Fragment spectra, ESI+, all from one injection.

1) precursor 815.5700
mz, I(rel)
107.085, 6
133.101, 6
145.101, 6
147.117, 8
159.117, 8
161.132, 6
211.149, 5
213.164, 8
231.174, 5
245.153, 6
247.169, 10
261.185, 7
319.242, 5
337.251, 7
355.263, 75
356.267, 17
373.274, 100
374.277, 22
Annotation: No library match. Formula: undetermined. Fragments with one fitting formula: 161.132 C12H17+, 159.117 C12H15+, 147.117 C11H15+, 145.101 C11H13+, 133.101 C10H13+, 107.085 C8H11+. RT = 257 s

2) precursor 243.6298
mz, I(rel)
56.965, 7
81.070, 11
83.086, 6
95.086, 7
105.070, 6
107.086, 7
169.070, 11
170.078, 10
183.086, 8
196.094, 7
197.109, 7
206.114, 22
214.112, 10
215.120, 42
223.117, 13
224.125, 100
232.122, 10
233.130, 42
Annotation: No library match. Formula: undetermined. RT = 257 s

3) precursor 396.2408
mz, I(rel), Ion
67.055, 40, C5H7+
81.070, 64, C6H9+
93.070, 37, C7H9+
95.086, 45, C7H11+
97.101, 44, C7H13+
107.086, 55, C8H11+
109.101, 47, C8H13+
121.101, 66, C9H13+
123.117, 39, C9H15+
135.116, 24, C10H15+
141.127, 80, C9H17O+
145.102, 34, C11H13+
159.117, 44, C12H15+
189.113, 40, C9H17O4+
213.164, 51, C16H21+
279.232, 100, 
379.217, 60, C18H35O6S+
379.312, 64, 
Annotation: Best ion formula, uncertain: C18H38NO6S+. RT = 263 s.
Ranked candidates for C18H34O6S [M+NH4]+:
CCCCCCCCC(=O)C(CCCCCCCC(=O)O)S(=O)(=O)O (in silico): 0.12
8-(3-octyloxiran-2-yl)-8-sulfooctanoic acid, CCCCCCCCC1OC1C(CCCCCCC(=O)O)S(=O)(=O)O: 0.07
9-(3-heptyloxiran-2-yl)-9-sulfononanoic acid, CCCCCCCC1OC1C(CCCCCCCC(=O)O)S(=O)(=O)O: 0.04
something else: 0.77

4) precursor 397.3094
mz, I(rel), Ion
69.070, 6, C5H9+
81.070, 19, C6H9+
93.070, 12, C7H9+
95.086, 18, C7H11+
97.101, 16, C7H13+
107.086, 6, C8H11+
109.101, 16, C8H13+
121.101, 7, C9H13+
125.095, 6, C8H13O+
133.101, 8, C10H13+
145.101, 15, C11H13+
147.117, 12, C11H15+
149.132, 6, C11H17+
159.117, 15, C12H15+
213.164, 20, C16H21+
363.220, 7, 
379.312, 25, 
397.311, 100, C27H41O2+ precursor
Annotation: The ion is C27H41O2+. RT = 264 s

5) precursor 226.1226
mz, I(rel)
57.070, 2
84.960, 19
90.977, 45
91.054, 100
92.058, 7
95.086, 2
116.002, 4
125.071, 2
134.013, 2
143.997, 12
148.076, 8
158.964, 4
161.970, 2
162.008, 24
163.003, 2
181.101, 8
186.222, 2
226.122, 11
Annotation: Best ion formula, uncertain: C15H16NO+. RT = 265 s

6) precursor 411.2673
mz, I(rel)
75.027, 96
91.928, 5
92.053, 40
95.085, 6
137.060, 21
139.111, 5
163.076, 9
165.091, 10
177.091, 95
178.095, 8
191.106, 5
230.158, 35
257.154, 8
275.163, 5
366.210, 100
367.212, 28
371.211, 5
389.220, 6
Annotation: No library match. Tentative formulas, best first: C22H39N2O3S+ 0.42. Mass differences fit C2H7N to 366.210. Fragments with one fitting formula: 95.085 C7H11+. RT = 265 s

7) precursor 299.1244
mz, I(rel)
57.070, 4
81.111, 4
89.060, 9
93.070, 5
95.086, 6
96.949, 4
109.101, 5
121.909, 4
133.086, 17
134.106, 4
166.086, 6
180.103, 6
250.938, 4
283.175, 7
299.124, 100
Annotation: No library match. Formula: undetermined. Fragments with one fitting formula: 109.101 C8H13+, 95.086 C7H11+, 93.070 C7H9+, 89.060 C4H9O2+, 57.070 C4H9+. RT = 266 s

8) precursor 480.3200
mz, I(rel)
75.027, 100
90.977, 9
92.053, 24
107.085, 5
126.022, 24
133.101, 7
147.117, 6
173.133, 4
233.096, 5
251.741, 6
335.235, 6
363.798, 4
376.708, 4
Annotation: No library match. Formula: undetermined. Fragments with one fitting formula: 147.117 C11H15+, 133.101 C10H13+, 107.085 C8H11+. RT = 266 s

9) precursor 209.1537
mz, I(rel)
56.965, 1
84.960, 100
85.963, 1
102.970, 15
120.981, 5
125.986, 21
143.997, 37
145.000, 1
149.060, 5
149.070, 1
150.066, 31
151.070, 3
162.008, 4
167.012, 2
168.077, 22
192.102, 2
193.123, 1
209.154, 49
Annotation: Best ion formula, uncertain: C13H21O2+. The call may need more than this one scan. Much of the strong signal is not assigned to this ion. RT = 268 s

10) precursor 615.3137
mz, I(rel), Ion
126.022, 2, 
140.068, 2, 
146.058, 15, C7H9NNaO+
180.102, 2, 
184.074, 2, 
188.068, 2, 
202.084, 93, C10H13NNaO2+
203.087, 11, 
259.204, 2, 
281.163, 2, 
313.151, 100, 
314.155, 20, 
325.152, 39, 
326.153, 3, 
338.254, 3, 
463.274, 7, 
490.237, 3, 
615.315, 10, C33H44N4NaO6+ precursor
Annotation: Likely Urobilinogen, CCC1=C(C)C(Cc2[nH]c(Cc3[nH]c(CC4NC(=O)C(C)=C4CC)c(C)c3CCC(=O)O)c(CCC(=O)O)c2C)NC1=O (C33H44N4O6, [M+Na]+). Class: Tetrapyrroles and derivatives. RT = 269 s.
Ranked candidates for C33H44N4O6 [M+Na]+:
Urobilinogen, CCC1=C(C)C(Cc2[nH]c(Cc3[nH]c(CC4NC(=O)C(C)=C4CC)c(C)c3CCC(=O)O)c(CCC(=O)O)c2C)NC1=O: 0.72
CCC1=C(C)C(Cc2[nH]c(Cc3[nH]c(CC4NC(=O)C(CC)=C4C)c(C)c3CCC(=O)O)c(CCC(=O)O)c2C)NC1=O: 0.08
something else: 0.20

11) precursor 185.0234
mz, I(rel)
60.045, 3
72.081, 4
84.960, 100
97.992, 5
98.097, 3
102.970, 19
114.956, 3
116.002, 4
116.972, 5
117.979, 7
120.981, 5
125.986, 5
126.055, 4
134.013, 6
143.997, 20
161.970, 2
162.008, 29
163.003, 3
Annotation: Probably not a sample metabolite as such: calcium adduct ion, CaC5H9N2O3+. RT = 273 s

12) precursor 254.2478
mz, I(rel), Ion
55.055, 8, C4H7+
56.050, 9, C3H6N+
57.070, 10, C4H9+
67.055, 9, C5H7+
69.070, 12, C5H9+
71.086, 8, C5H11+
81.070, 12, C6H9+
83.086, 8, C6H11+
93.070, 7, C7H9+
95.085, 13, C7H11+
109.101, 8, C8H13+
121.101, 7, C9H13+
123.055, 4, 
135.117, 4, C10H15+
195.137, 19, 
224.237, 16, C15H30N+
236.239, 13, C16H30N+
254.248, 100, C16H32NO+ precursor
Annotation: The ion is C16H32NO+. RT = 274 s

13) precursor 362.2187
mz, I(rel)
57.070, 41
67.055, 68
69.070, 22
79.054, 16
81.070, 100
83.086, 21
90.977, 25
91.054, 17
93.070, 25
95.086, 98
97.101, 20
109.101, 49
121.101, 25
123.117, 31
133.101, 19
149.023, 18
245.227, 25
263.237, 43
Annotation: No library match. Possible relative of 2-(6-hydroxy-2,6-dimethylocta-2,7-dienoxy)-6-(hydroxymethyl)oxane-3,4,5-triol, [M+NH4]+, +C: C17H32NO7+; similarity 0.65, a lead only. Tentative formulas, best first: C18H36NO2S2+ 0.15. Fragments with one fitting formula: 133.101 C10H13+, 123.117 C9H15+, 121.101 C9H13+, 109.101 C8H13+, 97.101 C7H13+, 95.086 C7H11+, 93.070 C7H9+, 91.054 C7H7+, 83.086 C6H11+, 81.070 C6H9+, 79.054 C6H7+, 69.070 C5H9+, 67.055 C5H7+, 57.070 C4H9+. RT = 274 s

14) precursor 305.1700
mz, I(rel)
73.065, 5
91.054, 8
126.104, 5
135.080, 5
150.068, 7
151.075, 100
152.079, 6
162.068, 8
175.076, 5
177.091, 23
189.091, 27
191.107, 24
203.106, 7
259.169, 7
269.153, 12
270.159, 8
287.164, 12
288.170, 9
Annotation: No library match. Tentative formulas, best first: C13H25N2O6+ 0.09. Fragments with one fitting formula: 91.054 C7H7+, 73.065 C4H9O+. RT = 275 s

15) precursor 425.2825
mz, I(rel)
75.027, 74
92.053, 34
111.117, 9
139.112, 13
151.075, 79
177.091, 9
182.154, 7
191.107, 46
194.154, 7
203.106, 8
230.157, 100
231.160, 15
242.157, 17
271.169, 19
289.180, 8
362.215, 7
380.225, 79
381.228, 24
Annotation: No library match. Tentative formulas, best first: C23H41N2O3S+ 0.30. Mass differences fit C2H7N to 380.225. Fragments with one fitting formula: 139.112 C9H15O+, 111.117 C8H15+. RT = 284 s

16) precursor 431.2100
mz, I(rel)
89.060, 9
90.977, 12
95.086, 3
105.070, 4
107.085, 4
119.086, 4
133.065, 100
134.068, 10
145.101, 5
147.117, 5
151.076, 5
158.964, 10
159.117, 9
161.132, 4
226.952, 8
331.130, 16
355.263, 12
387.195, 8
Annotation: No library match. Formula: undetermined. Fragments with one fitting formula: 159.117 C12H15+, 151.076 C9H11O2+, 89.060 C4H9O2+. RT = 287 s

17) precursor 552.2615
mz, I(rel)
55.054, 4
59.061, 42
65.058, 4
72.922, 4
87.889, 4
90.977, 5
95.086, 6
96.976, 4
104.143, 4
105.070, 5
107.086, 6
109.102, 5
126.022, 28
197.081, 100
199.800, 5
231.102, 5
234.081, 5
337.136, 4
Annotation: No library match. Formula: undetermined. Fragments with one fitting formula: 107.086 C8H11+, 95.086 C7H11+, 59.061 C2H7N2+. RT = 294 s

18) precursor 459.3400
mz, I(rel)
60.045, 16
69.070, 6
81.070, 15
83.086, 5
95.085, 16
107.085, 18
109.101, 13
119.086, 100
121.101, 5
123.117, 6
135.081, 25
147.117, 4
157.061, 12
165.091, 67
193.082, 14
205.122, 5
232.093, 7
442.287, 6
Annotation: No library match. Tentative formulas, best first: C24H47N2O6+ 0.09. Fragments with one fitting formula: 157.061 C6H9N2O3+, 135.081 C9H11O+, 123.117 C9H15+, 119.086 C9H11+, 109.101 C8H13+, 107.085 C8H11+, 95.085 C7H11+, 81.070 C6H9+, 69.070 C5H9+, 60.045 C2H6NO+. RT = 295 s

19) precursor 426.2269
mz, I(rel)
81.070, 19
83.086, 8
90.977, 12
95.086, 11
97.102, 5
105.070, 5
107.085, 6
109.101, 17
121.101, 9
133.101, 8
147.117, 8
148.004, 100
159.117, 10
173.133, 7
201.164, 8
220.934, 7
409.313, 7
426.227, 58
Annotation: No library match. Tentative formulas, best first: C25H32NO5+ 0.61. Assuming C25H32NO5+: assigned ions: 201.164 C15H21+, 173.133 C13H17+, 159.117 C12H15+, 147.117 C11H15+, 133.101 C10H13+, 121.101 C9H13+, 109.101 C8H13+, 107.085 C8H11+, 105.070 C8H9+, 97.102 C7H13+, 95.086 C7H11+, 83.086 C6H11+, 81.070 C6H9+. RT = 296 s

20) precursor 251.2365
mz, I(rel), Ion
57.070, 10, C4H9+
67.055, 14, C5H7+
69.070, 12, C5H9+
79.054, 14, C6H7+
80.948, 10, 
81.070, 100, C6H9+
82.073, 11, 
83.086, 10, C6H11+
95.086, 45, C7H11+
104.107, 33, 
109.101, 16, C8H13+
123.117, 12, C9H15+
137.133, 10, C10H17+
149.024, 11, 
152.007, 46, 
196.061, 14, 
224.093, 12, 
251.237, 47, C17H31O+ precursor
Annotation: A weak lead: FOH 17:3, C17H30O, [M+H]+. RT = 306 s

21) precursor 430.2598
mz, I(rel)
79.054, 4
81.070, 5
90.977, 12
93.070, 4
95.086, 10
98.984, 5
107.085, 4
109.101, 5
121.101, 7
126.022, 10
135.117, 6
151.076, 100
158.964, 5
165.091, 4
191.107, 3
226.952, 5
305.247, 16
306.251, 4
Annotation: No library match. Formula: undetermined. Fragments with one fitting formula: 135.117 C10H15+, 121.101 C9H13+, 95.086 C7H11+, 81.070 C6H9+. RT = 307 s

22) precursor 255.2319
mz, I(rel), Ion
57.070, 87, C4H9+
69.070, 70, C5H9+
71.086, 43, C5H11+
81.070, 38, C6H9+
83.086, 77, C6H11+
85.101, 17, C6H13+
89.060, 22, 
93.070, 22, C7H9+
95.086, 19, C7H11+
97.065, 22, C6H9O+
97.101, 41, C7H13+
109.101, 47, C8H13+
121.101, 35, C9H13+
135.117, 46, C10H15+
149.133, 47, 
195.138, 100, 
219.211, 22, C16H27+
237.222, 17, C16H29O+
Annotation: The ion is C16H31O2+. Class: Fatty Acyls. RT = 308 s

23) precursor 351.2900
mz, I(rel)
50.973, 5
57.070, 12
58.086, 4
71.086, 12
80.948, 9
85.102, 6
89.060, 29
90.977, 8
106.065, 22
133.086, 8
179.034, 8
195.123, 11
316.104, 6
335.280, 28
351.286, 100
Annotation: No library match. Formula: undetermined. Fragments with one fitting formula: 133.086 C6H13O3+, 106.065 C7H8N+, 89.060 C4H9O2+, 85.102 C6H13+, 71.086 C5H11+, 57.070 C4H9+. RT = 309 s

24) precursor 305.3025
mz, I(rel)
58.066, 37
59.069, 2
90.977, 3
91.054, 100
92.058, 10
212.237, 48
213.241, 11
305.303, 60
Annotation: [M]+ of C21H38N; probably Benzododecinium, CCCCCCCCCCCC[N+](C)(C)Cc1ccccc1 or a near isomer. What was isolated is the M+1 isotope of that ion. RT = 309 s

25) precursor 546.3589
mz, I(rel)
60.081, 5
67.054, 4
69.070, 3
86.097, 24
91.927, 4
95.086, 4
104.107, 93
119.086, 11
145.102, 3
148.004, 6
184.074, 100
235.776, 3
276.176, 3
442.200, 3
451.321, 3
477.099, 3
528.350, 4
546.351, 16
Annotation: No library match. Tentative formulas, best first: C35H48NO4+ 0.62. Assuming C35H48NO4+: fragments: 119.086 C9H11+, 104.107 C5H14NO+, 86.097 C5H12N+, 67.054 C5H7+, 60.081 C3H10N+. RT = 310 s

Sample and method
Species: Mus musculus
MS platform: Q Exactive
Preparation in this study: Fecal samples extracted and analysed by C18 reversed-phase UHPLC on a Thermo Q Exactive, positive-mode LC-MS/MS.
Medium: high-fat diet
Treatment: sleep disruption
Material: feces
Time: before sleep disruption
Method: C18 RP UHPLC, Q Exactive, positive mode
Latitude and longitude as deposited: 42.06 N, 87.67 W
Strain: C57BL/6N
Project: ONR MouseStudy
Keywords: Sleep Disruption
Repository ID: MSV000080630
